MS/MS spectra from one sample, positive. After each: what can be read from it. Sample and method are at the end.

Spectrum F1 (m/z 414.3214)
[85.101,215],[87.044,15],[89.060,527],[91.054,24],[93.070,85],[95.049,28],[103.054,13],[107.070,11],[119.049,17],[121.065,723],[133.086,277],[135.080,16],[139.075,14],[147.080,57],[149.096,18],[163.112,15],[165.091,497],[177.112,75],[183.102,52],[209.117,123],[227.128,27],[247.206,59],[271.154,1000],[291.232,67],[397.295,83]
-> C23H44NO5+; most likely C23H40O5 as [M+NH4]+. No structure assigned. Estimated probability 1.00. Observed at 644 s.
Possible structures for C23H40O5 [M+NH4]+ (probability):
CCCCCCC(C)(C)c1ccc(OCCOCCOCCOCCO)cc1: 0.30
none of these: 0.70
Fragment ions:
85.101: C6H13+
93.070: C7H9+
121.065: C8H9O+
147.080: C10H11O+
165.091: C10H13O2+
183.102: C10H15O3+
209.117: C12H17O3+
271.154: C14H23O5+
397.295: C23H41O5+ (NH3 lost)

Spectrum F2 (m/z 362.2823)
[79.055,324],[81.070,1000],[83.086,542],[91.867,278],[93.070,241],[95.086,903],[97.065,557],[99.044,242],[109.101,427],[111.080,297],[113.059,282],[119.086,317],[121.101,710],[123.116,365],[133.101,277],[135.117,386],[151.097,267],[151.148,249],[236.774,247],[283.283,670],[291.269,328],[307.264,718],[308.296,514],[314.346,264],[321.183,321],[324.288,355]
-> Small ions: 151.148 C11H19+, 151.097 C6H15O4+, 135.117 C10H15+, 133.101 C10H13+, 123.116 C9H15+, 121.101 C9H13+, 119.086 C9H11+, 113.059 C6H9O2+, 111.080 C7H11O+, 109.101 C8H13+, 99.044 C5H7O2+, 97.065 C6H9O+, 95.086 C7H11+, 93.070 C7H9+, 83.086 C6H11+, 81.070 C6H9+, 79.055 C6H7+. Observed at 651 s.

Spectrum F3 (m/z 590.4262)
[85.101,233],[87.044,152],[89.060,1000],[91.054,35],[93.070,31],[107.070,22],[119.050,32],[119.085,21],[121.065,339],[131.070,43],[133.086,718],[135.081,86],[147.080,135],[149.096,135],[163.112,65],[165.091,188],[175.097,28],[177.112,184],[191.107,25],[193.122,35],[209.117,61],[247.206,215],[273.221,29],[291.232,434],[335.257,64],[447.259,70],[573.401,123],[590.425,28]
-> Tentatively CCCCCCCCCc1ccc(OCCOCCOCCOCCOCCOCCOCCOCCO)cc1 or a related isomer (C31H56O9, [M+NH4]+). Likely class: Phenol ethers. Estimated probability 0.52. Observed at 643 s.
Possible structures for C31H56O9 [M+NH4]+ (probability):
CCCCCCCCCc1ccc(OCCOCCOCCOCCOCCOCCOCCOCCO)cc1: 0.30
CCCCCCC(C)(C)c1ccc(OCCOCCOCCOCCOCCOCCOCCOCCO)cc1: 0.20
none of these: 0.50
Fragment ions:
85.101: C6H13+
87.044: C4H7O2+
121.065: C8H9O+
131.070: C6H11O3+
135.081: C9H11O+
147.080: C10H11O+
149.096: C10H13O+
163.112: C11H15O+
165.091: C10H13O2+
209.117: C12H17O3+
247.206: C17H27O+
291.232: C19H31O2+
447.259: C22H39O9+
573.401: C31H57O9+ (NH3 lost)
590.425: C31H60NO9+ precursor

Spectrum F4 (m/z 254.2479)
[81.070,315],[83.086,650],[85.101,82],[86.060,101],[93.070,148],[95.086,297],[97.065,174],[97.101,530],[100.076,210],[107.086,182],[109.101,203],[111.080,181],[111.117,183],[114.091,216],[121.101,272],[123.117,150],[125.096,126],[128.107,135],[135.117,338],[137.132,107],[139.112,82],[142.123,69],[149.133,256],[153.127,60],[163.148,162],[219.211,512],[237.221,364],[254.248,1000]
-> C16H32NO+; most likely C16H31NO as [M+H]+. No structure assigned. Likely class: Fatty Acyls. Estimated probability 0.74. Observed at 649 s.
Fragment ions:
81.070: C6H9+
83.086: C6H11+
85.101: C6H13+
86.060: C4H8NO+
93.070: C7H9+
95.086: C7H11+
97.065: C6H9O+
97.101: C7H13+
100.076: C5H10NO+
107.086: C8H11+
109.101: C8H13+
111.080: C7H11O+
111.117: C8H15+
114.091: C6H12NO+
121.101: C9H13+
123.117: C9H15+
125.096: C8H13O+
128.107: C7H14NO+
135.117: C10H15+
137.132: C10H17+
139.112: C9H15O+
142.123: C8H16NO+
153.127: C10H17O+
219.211: C16H27+ (H2O + NH3 lost)
237.221: C16H29O+ (NH3 lost)
254.248: C16H32NO+ precursor

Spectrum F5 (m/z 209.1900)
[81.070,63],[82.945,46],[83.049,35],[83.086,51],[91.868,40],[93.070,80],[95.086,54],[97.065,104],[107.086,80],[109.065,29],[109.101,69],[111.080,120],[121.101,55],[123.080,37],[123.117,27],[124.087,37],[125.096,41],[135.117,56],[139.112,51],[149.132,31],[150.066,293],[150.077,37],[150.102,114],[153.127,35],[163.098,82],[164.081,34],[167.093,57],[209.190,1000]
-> C14H25O+; most likely C14H24O as [M+H]+. No structure assigned. Estimated probability 0.89. Observed at 647 s.
Fragment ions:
81.070: C6H9+
83.049: C5H7O+
83.086: C6H11+
93.070: C7H9+
95.086: C7H11+
97.065: C6H9O+
107.086: C8H11+
109.065: C7H9O+
109.101: C8H13+
111.080: C7H11O+ (C7H14 lost)
121.101: C9H13+ (C5H12O lost)
123.080: C8H11O+ (C6H14 lost)
123.117: C9H15+ (C5H10O lost)
125.096: C8H13O+ (C6H12 lost)
135.117: C10H15+ (C4H10O lost)
139.112: C9H15O+ (C5H10 lost)
149.132: C11H17+ (C3H8O lost)
153.127: C10H17O+ (C4H8 lost)
209.190: C14H25O+ precursor

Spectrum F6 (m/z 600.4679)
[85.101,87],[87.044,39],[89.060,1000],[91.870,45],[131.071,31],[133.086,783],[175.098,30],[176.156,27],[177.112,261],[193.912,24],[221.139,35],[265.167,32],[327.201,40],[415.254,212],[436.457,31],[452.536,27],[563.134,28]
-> Likely Polidocanol, CCCCCCCCCCCCOCCOCCOCCOCCOCCOCCOCCOCCOCCO or a close isomer (C30H62O10, [M+NH4]+). Likely class: Organooxygen compounds. Estimated probability 0.85. Observed at 648 s.
Possible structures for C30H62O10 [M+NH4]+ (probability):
Polidocanol, CCCCCCCCCCCCOCCOCCOCCOCCOCCOCCOCCOCCOCCO: 0.85
none of these: 0.15
Fragment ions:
85.101: C6H13+
89.060: C4H9O2+
133.086: C6H13O3+
177.112: C8H17O4+
327.201: C14H31O8+
415.254: C18H39O10+

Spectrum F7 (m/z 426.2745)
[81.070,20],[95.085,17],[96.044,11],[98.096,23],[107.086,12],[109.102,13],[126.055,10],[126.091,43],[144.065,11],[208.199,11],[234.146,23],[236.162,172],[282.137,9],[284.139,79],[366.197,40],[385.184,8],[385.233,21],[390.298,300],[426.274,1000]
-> Losses from the precursor: HCl to 390.298. Small ions: 126.091 C7H12NO+, 98.096 C6H12N+, 95.085 C7H11+, 81.070 C6H9+. Observed at 647 s.

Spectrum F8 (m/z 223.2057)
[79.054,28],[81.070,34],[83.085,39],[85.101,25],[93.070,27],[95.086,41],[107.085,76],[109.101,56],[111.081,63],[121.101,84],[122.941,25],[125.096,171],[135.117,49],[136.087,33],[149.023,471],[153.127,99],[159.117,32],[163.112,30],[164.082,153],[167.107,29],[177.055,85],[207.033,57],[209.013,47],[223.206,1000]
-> The ion is C15H27O+. This scan alone may not settle the call. Observed at 654 s.

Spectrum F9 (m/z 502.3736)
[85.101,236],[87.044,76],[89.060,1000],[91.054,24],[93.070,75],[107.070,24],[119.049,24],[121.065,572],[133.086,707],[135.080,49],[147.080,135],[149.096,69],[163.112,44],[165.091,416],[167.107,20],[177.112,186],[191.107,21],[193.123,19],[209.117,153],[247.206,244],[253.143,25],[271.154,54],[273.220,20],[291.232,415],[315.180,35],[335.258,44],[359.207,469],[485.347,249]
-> Tentatively CCCCCCCCCc1ccc(OCCOCCOCCOCCOCCOCCO)cc1 or a related isomer (C27H48O7, [M+NH4]+). Likely class: Benzene and substituted derivatives. Estimated probability 0.51. Observed at 644 s.
Possible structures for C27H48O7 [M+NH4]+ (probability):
CCCCCCC(C)(C)c1ccc(OCCOCCOCCOCCOCCOCCO)cc1: 0.21
CCCCCCCCCc1ccc(OCCOCCOCCOCCOCCOCCO)cc1: 0.14
none of these: 0.65
Fragment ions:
85.101: C6H13+
87.044: C4H7O2+
93.070: C7H9+
121.065: C8H9O+
135.080: C9H11O+
147.080: C10H11O+
149.096: C10H13O+
163.112: C11H15O+
165.091: C10H13O2+
209.117: C12H17O3+
247.206: C17H27O+
271.154: C14H23O5+
359.207: C18H31O7+
485.347: C27H49O7+ (NH3 lost)

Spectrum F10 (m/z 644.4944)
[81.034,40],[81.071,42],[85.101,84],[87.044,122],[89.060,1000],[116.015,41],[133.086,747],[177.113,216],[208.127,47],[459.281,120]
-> C32H70NO11+; most likely C32H66O11 as [M+NH4]+. No structure assigned. Likely class: Organooxygen compounds. Estimated probability 0.89. Observed at 647 s.
Possible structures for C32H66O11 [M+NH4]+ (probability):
CCCCCCCCCCCCOCCOCCOCCOCCOCCOCCOCCOCCOCCOCCO: 0.37
CC(C)CC(C)CC(CC(C)C)OCCOCCOCCOCCOCCOCCOCCOCCOCCOCCO: 0.06
CCCCCCCCCCC(C)OCCOCCOCCOCCOCCOCCOCCOCCOCCOCCO (in silico): 0.04
none of these: 0.53
Fragment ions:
81.034: C5H5O+
81.071: C6H9+
85.101: C6H13+
87.044: C4H7O2+
89.060: C4H9O2+
133.086: C6H13O3+
177.113: C8H17O4+
459.281: C20H43O11+

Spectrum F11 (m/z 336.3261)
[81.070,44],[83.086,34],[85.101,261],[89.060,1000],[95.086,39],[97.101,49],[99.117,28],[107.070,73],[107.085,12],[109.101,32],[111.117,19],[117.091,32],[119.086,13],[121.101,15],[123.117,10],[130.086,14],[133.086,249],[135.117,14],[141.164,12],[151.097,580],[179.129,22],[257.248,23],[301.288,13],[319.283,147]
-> Best ion formula, uncertain: C22H42NO+. This scan alone may not settle the call. Much of the strong signal is not assigned to this ion. Observed at 654 s.

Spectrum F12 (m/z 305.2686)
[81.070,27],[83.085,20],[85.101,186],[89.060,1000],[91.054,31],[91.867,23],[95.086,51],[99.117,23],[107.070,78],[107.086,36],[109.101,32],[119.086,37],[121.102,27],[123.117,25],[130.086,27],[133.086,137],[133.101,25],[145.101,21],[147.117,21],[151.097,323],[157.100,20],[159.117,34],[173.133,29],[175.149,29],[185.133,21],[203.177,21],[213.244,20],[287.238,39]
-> Tentatively 2-[2-(2-undecoxyethoxy)ethoxy]ethanol, CCCCCCCCCCCOCCOCCOCCO or a related isomer (C17H36O4, [M+H]+). Likely class: Organooxygen compounds. Estimated probability 0.69. Observed at 643 s.
Possible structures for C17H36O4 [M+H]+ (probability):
2-[2-(2-undecoxyethoxy)ethoxy]ethanol, CCCCCCCCCCCOCCOCCOCCO: 0.69
2-[2-[2-(8-methyldecoxy)ethoxy]ethoxy]ethanol, CCC(C)CCCCCCCOCCOCCOCCO: 0.03
none of these: 0.28
Fragment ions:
85.101: C6H13+
95.086: C7H11+
107.070: C4H11O3+
151.097: C6H15O4+

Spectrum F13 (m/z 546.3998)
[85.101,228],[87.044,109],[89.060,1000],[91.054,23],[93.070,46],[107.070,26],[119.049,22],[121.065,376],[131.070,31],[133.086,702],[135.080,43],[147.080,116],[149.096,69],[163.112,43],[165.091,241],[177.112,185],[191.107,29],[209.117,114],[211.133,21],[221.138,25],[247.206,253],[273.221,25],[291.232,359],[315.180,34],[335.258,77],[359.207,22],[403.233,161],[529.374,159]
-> Tentatively CCCCCCCCCc1ccc(OCCOCCOCCOCCOCCOCCOCCO)cc1 or a related isomer (C29H52O8, [M+NH4]+). Estimated probability 0.52. Observed at 642 s.
Possible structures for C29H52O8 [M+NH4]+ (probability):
CCCCCCCCCc1ccc(OCCOCCOCCOCCOCCOCCOCCO)cc1: 0.22
CCCCCCC(C)(C)c1ccc(OCCOCCOCCOCCOCCOCCOCCO)cc1: 0.18
none of these: 0.60
Fragment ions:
85.101: C6H13+
87.044: C4H7O2+
93.070: C7H9+
121.065: C8H9O+
135.080: C9H11O+
147.080: C10H11O+
149.096: C10H13O+
163.112: C11H15O+
165.091: C10H13O2+
209.117: C12H17O3+
247.206: C17H27O+
291.232: C19H31O2+
403.233: C20H35O8+
529.374: C29H53O8+ (NH3 lost)

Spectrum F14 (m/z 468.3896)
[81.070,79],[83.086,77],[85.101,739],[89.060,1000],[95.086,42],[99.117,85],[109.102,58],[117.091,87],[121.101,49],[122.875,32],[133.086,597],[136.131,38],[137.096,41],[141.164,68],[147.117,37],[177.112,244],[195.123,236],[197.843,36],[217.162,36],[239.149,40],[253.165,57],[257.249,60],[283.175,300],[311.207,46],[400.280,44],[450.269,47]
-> C24H54NO7+; most likely C24H50O7 as [M+NH4]+. No structure assigned. Estimated probability 0.80. Observed at 651 s.
Possible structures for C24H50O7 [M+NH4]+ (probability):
Hexaethylene glycol monododecyl ether, CCCCCCCCCCCCOCCOCCOCCOCCOCCOCCO: 0.38
CCCCCCCCCCC(C)OCCOCCOCCOCCOCCOCCO (in silico): 0.05
none of these: 0.57
Fragment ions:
81.070: C6H9+
83.086: C6H11+
85.101: C6H13+
95.086: C7H11+
99.117: C7H15+
109.102: C8H13+
117.091: C6H13O2+
121.101: C9H13+
137.096: C9H13O+
141.164: C10H21+
195.123: C8H19O5+
253.165: C11H25O6+
283.175: C12H27O7+
311.207: C14H31O7+

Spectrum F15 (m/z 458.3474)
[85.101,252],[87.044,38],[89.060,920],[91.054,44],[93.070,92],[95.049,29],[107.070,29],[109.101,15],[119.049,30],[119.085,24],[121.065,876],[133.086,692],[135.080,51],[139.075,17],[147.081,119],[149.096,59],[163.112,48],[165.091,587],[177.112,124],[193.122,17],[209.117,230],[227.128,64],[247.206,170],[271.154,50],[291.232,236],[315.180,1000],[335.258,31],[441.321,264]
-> Tentatively CCCCCCCCCc1ccc(OCCOCCOCCOCCOCCO)cc1 or a related isomer (C25H44O6, [M+NH4]+). Estimated probability 0.51. Observed at 645 s.
Possible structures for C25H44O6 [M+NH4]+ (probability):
CCCCCCC(C)(C)c1ccc(OCCOCCOCCOCCOCCO)cc1: 0.28
CCCCCCCCCc1ccc(OCCOCCOCCOCCOCCO)cc1: 0.14
none of these: 0.58
Fragment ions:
85.101: C6H13+
91.054: C7H7+
93.070: C7H9+
121.065: C8H9O+
135.080: C9H11O+
147.081: C10H11O+
149.096: C10H13O+
163.112: C11H15O+
165.091: C10H13O2+
209.117: C12H17O3+
227.128: C12H19O4+
247.206: C17H27O+
271.154: C14H23O5+
315.180: C16H27O6+
441.321: C25H45O6+ (NH3 lost)

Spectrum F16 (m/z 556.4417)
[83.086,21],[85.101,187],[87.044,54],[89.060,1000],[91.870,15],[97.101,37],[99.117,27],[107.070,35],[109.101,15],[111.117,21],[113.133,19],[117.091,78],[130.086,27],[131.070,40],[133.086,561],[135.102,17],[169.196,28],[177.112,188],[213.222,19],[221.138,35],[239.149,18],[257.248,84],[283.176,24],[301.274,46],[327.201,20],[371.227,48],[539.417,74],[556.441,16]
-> Tentatively Octaethylene glycol monododecyl ether, CCCCCCCCCCCCOCCOCCOCCOCCOCCOCCOCCOCCO or a related isomer (C28H58O9, [M+NH4]+). Likely class: Organooxygen compounds. Estimated probability 0.58. Observed at 653 s.
Possible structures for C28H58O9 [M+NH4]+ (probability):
Octaethylene glycol monododecyl ether, CCCCCCCCCCCCOCCOCCOCCOCCOCCOCCOCCOCCO: 0.58
none of these: 0.42
Fragment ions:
85.101: C6H13+
87.044: C4H7O2+
89.060: C4H9O2+
117.091: C6H13O2+
131.070: C6H11O3+
133.086: C6H13O3+
177.112: C8H17O4+
257.248: C16H33O2+
301.274: C18H37O3+
371.227: C16H35O9+
539.417: C28H59O9+ (NH3 lost)
556.441: C28H62NO9+ precursor

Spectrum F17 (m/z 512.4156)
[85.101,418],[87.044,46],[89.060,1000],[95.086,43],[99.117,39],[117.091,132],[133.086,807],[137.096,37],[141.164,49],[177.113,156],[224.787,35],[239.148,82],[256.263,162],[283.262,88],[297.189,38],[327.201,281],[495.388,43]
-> Tentatively Dodecylheptaglycol, CCCCCCCCCCCCOCCOCCOCCOCCOCCOCCOCCO or a related isomer (C26H54O8, [M+NH4]+). Likely class: Organooxygen compounds. Estimated probability 0.68. Observed at 650 s.
Possible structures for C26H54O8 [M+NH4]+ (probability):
Dodecylheptaglycol, CCCCCCCCCCCCOCCOCCOCCOCCOCCOCCOCCO: 0.68
none of these: 0.32
Fragment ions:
85.101: C6H13+
87.044: C4H7O2+
89.060: C4H9O2+
95.086: C7H11+
117.091: C6H13O2+
133.086: C6H13O3+
141.164: C10H21+
177.113: C8H17O4+
256.263: C16H34NO+
327.201: C14H31O8+
495.388: C26H55O8+ (NH3 lost)

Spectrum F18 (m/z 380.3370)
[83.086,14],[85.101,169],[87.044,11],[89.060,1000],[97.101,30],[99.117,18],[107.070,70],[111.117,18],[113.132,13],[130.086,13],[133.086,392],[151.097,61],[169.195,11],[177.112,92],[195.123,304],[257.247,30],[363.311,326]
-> Likely 3,6,9,12-Tetraoxatetracosan-1-ol, CCCCCCCCCCCCOCCOCCOCCOCCO or a close isomer (C20H42O5, [M+NH4]+). Likely class: Organooxygen compounds. Estimated probability 0.83. Observed at 655 s.
Possible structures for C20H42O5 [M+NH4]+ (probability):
3,6,9,12-Tetraoxatetracosan-1-ol, CCCCCCCCCCCCOCCOCCOCCOCCO: 0.83
2-[2-[2-[2-(3-methylundecoxy)ethoxy]ethoxy]ethoxy]ethanol, CCCCCCCCC(C)CCOCCOCCOCCOCCO: 0.06
none of these: 0.11
Fragment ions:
85.101: C6H13+
107.070: C4H11O3+
151.097: C6H15O4+
195.123: C8H19O5+
363.311: C20H43O5+ (NH3 lost)

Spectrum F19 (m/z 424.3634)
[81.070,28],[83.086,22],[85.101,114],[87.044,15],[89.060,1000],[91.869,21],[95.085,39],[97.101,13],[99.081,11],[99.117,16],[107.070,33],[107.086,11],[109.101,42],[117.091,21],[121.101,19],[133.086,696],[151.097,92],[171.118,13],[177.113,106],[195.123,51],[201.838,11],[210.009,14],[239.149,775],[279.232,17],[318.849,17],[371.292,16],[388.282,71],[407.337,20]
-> Likely Laureth-5, CCCCCCCCCCCCOCCOCCOCCOCCOCCO or a close isomer (C22H46O6, [M+NH4]+). Likely class: Organooxygen compounds. Estimated probability 0.80. Observed at 651 s.
Possible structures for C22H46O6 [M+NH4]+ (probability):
Laureth-5, CCCCCCCCCCCCOCCOCCOCCOCCOCCO: 0.80
none of these: 0.20
Fragment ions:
85.101: C6H13+
109.101: C8H13+
151.097: C6H15O4+
195.123: C8H19O5+
239.149: C10H23O6+

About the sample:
Source given for the study: environmental samples
Instrument: Q Exactive
Sample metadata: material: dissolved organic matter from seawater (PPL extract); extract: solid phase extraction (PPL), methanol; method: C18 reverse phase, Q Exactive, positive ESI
Dataset: Lab ETNP 2017 and 2018
Keywords: DOM, marine metabolomes
